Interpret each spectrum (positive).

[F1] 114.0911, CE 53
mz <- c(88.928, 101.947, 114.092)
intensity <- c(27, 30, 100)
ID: Best ion formula, uncertain: C6H12NO+. A better scan would help confirm this. The spectrum may be mixed. RT = 1752 s

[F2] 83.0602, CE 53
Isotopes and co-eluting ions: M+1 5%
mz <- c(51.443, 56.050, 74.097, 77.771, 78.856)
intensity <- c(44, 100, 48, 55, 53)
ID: Likely formula C4H6N2 ([M+H]+, ion C4H7N2+). Much of the strong signal is not assigned to this ion. RT = 1761 s

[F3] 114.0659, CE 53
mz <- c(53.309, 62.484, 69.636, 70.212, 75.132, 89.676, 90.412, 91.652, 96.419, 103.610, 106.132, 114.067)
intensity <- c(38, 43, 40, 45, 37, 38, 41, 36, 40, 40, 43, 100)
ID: Best ion formula, uncertain: C4H8N3O+. A better scan would help confirm this. Much of the strong signal is not assigned to this ion. The spectrum may be mixed. RT = 1755 s

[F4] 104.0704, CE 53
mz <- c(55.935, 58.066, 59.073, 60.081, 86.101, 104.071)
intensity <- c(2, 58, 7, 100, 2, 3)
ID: Likely formula C4H9NO2 ([M+H]+, ion C4H10NO2+). The spectrum may be mixed. RT = 1752 s.
Fragment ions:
- 58.066 C3H8N+ (CH2O2 lost)
- 60.081 C3H10N+ (CO2 lost)
- 104.071 C4H10NO2+ (precursor)

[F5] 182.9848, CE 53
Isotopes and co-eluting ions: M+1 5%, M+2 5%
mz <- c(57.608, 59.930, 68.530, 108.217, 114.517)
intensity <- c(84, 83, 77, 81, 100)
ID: Likely inorganic or metal-containing ion. A better scan would help confirm this. RT = 1758 s

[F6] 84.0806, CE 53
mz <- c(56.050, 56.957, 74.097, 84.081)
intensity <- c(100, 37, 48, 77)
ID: Likely formula C5H9N ([M+H]+, ion C5H10N+). The spectrum may be mixed. RT = 1761 s.
Ranked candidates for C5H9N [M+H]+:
- Pentanenitrile, CCCCC#N (0.33)
- 2-Methylbutyronitrile, CCC(C)C#N (0.04)
- 1-methyl-1-azaspiro[2.2]pentane, CN1CC12CC2 (0.03)
- none of these (0.60)
Fragment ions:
- 56.050 C3H6N+ (C2H4 lost)
- 84.081 C5H10N+ (precursor)

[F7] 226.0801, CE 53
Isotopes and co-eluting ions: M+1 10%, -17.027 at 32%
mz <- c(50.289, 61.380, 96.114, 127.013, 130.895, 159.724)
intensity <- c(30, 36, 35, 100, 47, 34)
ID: Best ion formula, uncertain: C12H15ClNO+. The selected precursor is its M+2 isotope peak. RT = 1755 s

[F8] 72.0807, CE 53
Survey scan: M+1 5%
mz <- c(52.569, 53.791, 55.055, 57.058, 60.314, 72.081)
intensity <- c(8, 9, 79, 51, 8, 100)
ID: Likely formula C4H9N ([M+H]+, ion C4H10N+). RT = 1752 s.
Ranked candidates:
- Pyrrolidine, C1CCNC1 as [M+H]+ (0.26)
- 1-amino-2-methylpropan-2-ol, CC(C)(O)CN as [M+H-H2O]+ (0.05)
- none of these (0.69)
Fragment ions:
- 55.055 C4H7+ (NH3 lost)
- 72.081 C4H10N+ (precursor)

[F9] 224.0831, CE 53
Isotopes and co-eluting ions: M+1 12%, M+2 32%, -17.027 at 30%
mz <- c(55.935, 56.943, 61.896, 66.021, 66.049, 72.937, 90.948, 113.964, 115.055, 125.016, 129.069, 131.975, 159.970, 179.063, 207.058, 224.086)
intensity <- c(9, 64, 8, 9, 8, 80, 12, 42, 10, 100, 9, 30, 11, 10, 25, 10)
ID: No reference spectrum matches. Formula: undetermined. Mass differences fit NH3 to 207.058, CH3NO to 179.063. RT = 1758 s

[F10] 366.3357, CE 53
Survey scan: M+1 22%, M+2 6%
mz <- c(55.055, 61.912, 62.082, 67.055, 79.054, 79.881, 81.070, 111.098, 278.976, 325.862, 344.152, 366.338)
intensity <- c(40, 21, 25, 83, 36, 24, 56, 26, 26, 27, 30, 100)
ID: Best ion formula, uncertain: C23H44NO2+. RT = 1758 s.
Fragment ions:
- 55.055 C4H7+
- 67.055 C5H7+
- 79.054 C6H7+
- 81.070 C6H9+
- 366.338 C23H44NO2+ (precursor)

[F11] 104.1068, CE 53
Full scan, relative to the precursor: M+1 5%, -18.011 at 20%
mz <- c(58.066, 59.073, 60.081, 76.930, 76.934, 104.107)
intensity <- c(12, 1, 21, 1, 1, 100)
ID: Tentatively Choline, C[N+](C)(C)CCO (C5H14NO, [M]+). RT = 1755 s.
Ranked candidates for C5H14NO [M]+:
- Choline, C[N+](C)(C)CCO (0.67)
- none of these (0.33)
Fragment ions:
- 58.066 C3H8N+ (C2H6O lost)
- 60.081 C3H10N+ (C2H4O lost)
- 104.107 C5H14NO+ (precursor)

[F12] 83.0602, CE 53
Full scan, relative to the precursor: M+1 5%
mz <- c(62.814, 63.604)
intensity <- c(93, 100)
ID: Composition C4H7N2+; not identified further. A better scan would help confirm this. Much of the strong signal is not assigned to this ion. RT = 1761 s

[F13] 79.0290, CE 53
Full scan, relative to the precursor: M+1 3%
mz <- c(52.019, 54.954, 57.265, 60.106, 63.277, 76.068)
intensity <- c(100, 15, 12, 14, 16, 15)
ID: Likely formula C4H2N2 ([M+H]+, ion C4H3N2+). RT = 1751 s.
Ranked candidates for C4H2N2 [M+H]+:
- fumaronitrile, N#CC=CC#N (0.12)
- none of these (0.88)
Fragment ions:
- 52.019 C3H2N+ (HCN lost)

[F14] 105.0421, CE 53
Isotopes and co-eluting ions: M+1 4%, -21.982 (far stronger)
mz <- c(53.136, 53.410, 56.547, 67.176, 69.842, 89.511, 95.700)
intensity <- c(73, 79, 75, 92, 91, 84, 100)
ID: Composition C4H6N2Na+; not identified further. Another ion of the same compound would help confirm this. Much of the strong signal is not assigned to this ion. RT = 1752 s

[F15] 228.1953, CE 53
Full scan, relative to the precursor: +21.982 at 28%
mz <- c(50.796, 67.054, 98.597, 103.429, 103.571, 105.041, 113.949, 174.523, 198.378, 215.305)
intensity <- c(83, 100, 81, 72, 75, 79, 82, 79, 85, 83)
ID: Composition C13H26NO2+; not identified further. Much of the strong signal is not assigned to this ion. RT = 1755 s

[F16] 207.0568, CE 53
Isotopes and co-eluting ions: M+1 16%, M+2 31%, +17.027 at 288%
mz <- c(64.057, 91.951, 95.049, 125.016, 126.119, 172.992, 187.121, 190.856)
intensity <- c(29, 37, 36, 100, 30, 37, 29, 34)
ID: Best ion formula, uncertain: C12H12ClO+. Another ion of the same compound would help confirm this. Much of the strong signal is not assigned to this ion. RT = 1755 s

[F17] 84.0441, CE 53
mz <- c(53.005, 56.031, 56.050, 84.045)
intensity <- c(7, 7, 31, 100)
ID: Likely formula C4H5NO ([M+H]+, ion C4H6NO+). The spectrum may be mixed. RT = 1758 s.
Fragment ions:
- 56.050 C3H6N+ (CO lost)
- 84.045 C4H6NO+ (precursor)

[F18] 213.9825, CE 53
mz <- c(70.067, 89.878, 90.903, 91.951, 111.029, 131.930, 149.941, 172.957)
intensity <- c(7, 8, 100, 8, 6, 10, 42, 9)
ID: Likely inorganic or metal-containing ion. RT = 1759 s

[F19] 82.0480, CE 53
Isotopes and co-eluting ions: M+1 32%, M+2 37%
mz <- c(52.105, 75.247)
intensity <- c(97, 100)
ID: Best ion formula, uncertain: C4H5N2+. The selected precursor is its M+1 isotope peak. RT = 1755 s

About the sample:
Sample origin: Rattus norvegicus
Instrument: Thermo Q Exactive Orbitrap
Preparation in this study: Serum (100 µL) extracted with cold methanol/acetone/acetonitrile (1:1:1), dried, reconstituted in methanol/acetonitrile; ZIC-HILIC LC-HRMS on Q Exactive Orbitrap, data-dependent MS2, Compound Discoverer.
Dose: 15 mg/kg/day
Material: serum
Time: 3 weeks treatment
Treatment: fluoxetine
Health: control (group housed)
Title: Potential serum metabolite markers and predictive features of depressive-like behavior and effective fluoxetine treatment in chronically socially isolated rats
